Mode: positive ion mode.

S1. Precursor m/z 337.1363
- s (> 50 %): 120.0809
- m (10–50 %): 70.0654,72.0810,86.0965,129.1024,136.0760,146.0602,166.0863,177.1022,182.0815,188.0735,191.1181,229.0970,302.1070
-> Low-mass fragments fit 120.0809 C8H10N+, 86.0965 C5H12N+, 72.0810 C4H10N+, 70.0654 C4H8N+. No confident formula. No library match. It comes off at 1.0 min.

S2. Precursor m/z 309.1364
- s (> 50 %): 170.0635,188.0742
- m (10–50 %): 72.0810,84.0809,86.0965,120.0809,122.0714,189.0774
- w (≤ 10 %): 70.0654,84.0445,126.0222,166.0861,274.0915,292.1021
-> [M]+ of C14H21N4O2S; best candidate, uncertain: Cc1ncc(C[n+]2c(CCO)sc(CCO)c2C)c(N)n1. It comes off at 0.9 min.
Annotated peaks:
  188.0742 C8H14NO2S+
  170.0635 C8H12NOS+
  166.0861 C9H12NO2+
  122.0714 C6H8N3+
  120.0809 C8H10N+
  86.0965 C5H12N+
  84.0809 C5H10N+
  84.0445 C4H6NO+
  72.0810 C4H10N+
  70.0654 C4H8N+
Ranked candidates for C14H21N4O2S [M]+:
  Cc1ncc(C[n+]2c(CCO)sc(CCO)c2C)c(N)n1 (55%)
  Cc1ncc(C[n+]2c(C(C)O)sc(CCO)c2C)c(N)n1 (3%)
  not listed (42%)

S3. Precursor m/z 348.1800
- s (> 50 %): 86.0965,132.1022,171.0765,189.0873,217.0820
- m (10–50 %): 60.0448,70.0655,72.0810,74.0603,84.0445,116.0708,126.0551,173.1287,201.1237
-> Low-mass fragments fit 116.0708 C5H10NO2+, 86.0965 C5H12N+, 84.0445 C4H6NO+, 74.0603 C3H8NO+, 72.0810 C4H10N+, 70.0655 C4H8N+, 60.0448 C2H6NO+. No confident formula. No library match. It comes off at 0.9 min.

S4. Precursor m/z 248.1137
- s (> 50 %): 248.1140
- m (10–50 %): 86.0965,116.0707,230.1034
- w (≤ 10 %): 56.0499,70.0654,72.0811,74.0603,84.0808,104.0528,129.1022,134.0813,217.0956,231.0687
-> Ion C11H14N5O2+, likely [M+H]+ of C11H13N5O2; structure open. It comes off at 1.0 min.
Annotated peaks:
  248.1140 C11H14N5O2+ (precursor)
  230.1034 C11H12N5O+ loss of H2O
  217.0956 C10H11N5O+•
  116.0707 C5H10NO2+
  84.0808 C5H10N+
  74.0603 C3H8NO+
  72.0811 C4H10N+
  70.0654 C4H8N+
  56.0499 C3H6N+

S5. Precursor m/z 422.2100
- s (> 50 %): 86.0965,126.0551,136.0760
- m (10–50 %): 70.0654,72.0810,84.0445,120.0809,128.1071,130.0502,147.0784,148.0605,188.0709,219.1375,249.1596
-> Low-mass fragments fit 130.0502 C5H8NO3+, 120.0809 C8H10N+, 86.0965 C5H12N+, 84.0445 C4H6NO+, 72.0810 C4H10N+, 70.0654 C4H8N+. Formula candidates: C21H32N3O4S+ (97% of fragment height). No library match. It comes off at 1.0 min.

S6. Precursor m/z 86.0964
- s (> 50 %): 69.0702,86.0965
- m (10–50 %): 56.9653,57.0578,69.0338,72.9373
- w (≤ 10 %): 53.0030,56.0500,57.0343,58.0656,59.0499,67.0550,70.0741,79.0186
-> Ion C5H12N+, likely [M+H]+ of C5H11N; structure open. It comes off at 1.0 min.
Annotated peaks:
  86.0965 C5H12N+ (precursor)
  69.0702 C5H9+ loss of NH3
  58.0656 C3H8N+ loss of C2H4
  56.0500 C3H6N+ loss of C2H6
Ranked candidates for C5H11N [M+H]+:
  Piperidine, C1CCNCC1 (8%)
  pentan-2-imine, CCCC(C)=N (7%)
  not listed (85%)

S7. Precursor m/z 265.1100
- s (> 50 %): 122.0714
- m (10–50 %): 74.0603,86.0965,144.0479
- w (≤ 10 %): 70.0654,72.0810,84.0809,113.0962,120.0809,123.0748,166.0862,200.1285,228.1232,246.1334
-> Tentative composition C12H17N4OS+. It comes off at 0.9 min.
Annotated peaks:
  144.0479 C6H10NOS+
  122.0714 C6H8N3+
  120.0809 C8H10N+
  113.0962 C7H13O+
  86.0965 C5H12N+
  84.0809 C5H10N+
  74.0603 C3H8NO+
  72.0810 C4H10N+
  70.0654 C4H8N+

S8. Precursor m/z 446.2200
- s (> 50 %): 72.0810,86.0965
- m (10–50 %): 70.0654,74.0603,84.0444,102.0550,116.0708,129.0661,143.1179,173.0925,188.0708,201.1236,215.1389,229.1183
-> Low-mass fragments fit 116.0708 C5H10NO2+, 102.0550 C4H8NO2+, 86.0965 C5H12N+, 84.0444 C4H6NO+, 74.0603 C3H8NO+, 72.0810 C4H10N+, 70.0654 C4H8N+. No confident formula. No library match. It comes off at 1.0 min.

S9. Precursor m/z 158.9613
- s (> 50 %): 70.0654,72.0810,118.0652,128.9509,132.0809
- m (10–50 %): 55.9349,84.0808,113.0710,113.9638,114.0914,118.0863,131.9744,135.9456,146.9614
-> Reads as iron adduct ion (FeC3H5NO3+). It comes off at 1.0 min.

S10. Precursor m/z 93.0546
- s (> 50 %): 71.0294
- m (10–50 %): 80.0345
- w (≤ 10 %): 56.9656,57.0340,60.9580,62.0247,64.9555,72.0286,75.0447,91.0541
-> Ion formula C3H9O3+; adduct and structure open. Much of the strong signal is not assigned to this ion. It comes off at 0.9 min.

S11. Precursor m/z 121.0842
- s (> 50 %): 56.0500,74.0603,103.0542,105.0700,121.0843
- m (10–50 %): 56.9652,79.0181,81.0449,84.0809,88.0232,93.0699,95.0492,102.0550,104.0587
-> Ion formula C8H10N+; adduct and structure open. The selected precursor is its M+1 isotope peak. It comes off at 0.9 min.

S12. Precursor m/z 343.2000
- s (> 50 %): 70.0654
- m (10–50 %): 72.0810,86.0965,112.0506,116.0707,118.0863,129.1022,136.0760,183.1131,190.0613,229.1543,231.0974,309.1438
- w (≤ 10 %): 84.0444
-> Tentatively Leu-Asn-Pro, CC(C)CC(N)C(=O)NC(CC(N)=O)C(=O)N1CCCC1C(=O)O or a related isomer (C15H26N4O5, [M+H]+). It comes off at 0.9 min.
Annotated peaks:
  231.0974 C9H15N2O5+
  229.1543 C11H21N2O3+
  183.1131 C9H15N2O2+
  136.0760 C8H10NO+
  129.1022 C6H13N2O+
  118.0863 C5H12NO2+
  116.0707 C5H10NO2+
  112.0506 C4H6N3O+
  86.0965 C5H12N+
  84.0444 C4H6NO+
  72.0810 C4H10N+
  70.0654 C4H8N+
Ranked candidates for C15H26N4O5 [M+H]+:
  Leu-Asn-Pro, CC(C)CC(N)C(=O)NC(CC(N)=O)C(=O)N1CCCC1C(=O)O (12%)
  Ile-Asn-Pro, CCC(C)C(N)C(=O)NC(CC(N)=O)C(=O)N1CCCC1C(=O)O (6%)
  not listed (82%)

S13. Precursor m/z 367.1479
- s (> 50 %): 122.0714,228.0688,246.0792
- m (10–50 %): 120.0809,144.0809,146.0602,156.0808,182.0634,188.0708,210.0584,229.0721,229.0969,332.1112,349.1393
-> Reads as calcium adduct ion (CaC17H29NO3S+). It comes off at 1.0 min.

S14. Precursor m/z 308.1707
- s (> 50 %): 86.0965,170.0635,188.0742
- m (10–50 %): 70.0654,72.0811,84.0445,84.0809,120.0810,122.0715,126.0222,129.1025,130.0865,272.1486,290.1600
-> Precursor loses H2O to 290.1600, 2 H2O to 272.1486. Low-mass fragments fit 86.0965 C5H12N+, 84.0809 C5H10N+, 84.0445 C4H6NO+, 72.0811 C4H10N+, 70.0654 C4H8N+. No confident formula. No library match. It comes off at 1.0 min.

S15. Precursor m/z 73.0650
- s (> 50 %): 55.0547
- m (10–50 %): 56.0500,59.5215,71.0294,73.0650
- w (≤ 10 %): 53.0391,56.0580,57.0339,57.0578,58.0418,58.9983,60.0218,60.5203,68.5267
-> Ion C4H9O+, likely [M+H]+ of C4H8O; structure open. It comes off at 0.9 min.
Annotated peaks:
  73.0650 C4H9O+ (precursor)
  57.0339 C3H5O+ loss of CH4
  55.0547 C4H7+ loss of H2O
Ranked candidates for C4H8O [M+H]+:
  2-methylpropanal, CC(C)C=O (39%)
  Butanone, CCC(C)=O (11%)
  not listed (50%)

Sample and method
Sample origin: Mus musculus
Instrument: Q Exactive
Study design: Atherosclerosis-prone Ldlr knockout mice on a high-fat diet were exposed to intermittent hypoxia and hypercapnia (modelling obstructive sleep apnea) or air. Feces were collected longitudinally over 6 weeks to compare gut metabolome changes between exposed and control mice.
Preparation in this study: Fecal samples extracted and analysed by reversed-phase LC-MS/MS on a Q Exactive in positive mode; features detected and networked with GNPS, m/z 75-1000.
Material: feces
Treatment: air (control)
Method: RPLC positive mode Q Exactive
Medium: high-fat diet
Genotype: Ldlr knockout
Time: age 14 weeks
Health: healthy
Title: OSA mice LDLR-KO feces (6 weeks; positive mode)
